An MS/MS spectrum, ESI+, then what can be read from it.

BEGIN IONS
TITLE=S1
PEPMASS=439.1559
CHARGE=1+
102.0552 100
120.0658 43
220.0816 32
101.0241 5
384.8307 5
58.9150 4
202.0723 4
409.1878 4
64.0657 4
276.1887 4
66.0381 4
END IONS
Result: Peaks explained: 220.0816 C8H14NO6+, 120.0658 C4H10NO3+, 102.0552 C4H8NO2+. Best ion formula, uncertain: C16H27N2O12+. Confidence 0.75. Observed at 1.4 min.

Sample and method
Instrument: Thermo Fusion
Run type: standard
Material: metabolite standards
Project: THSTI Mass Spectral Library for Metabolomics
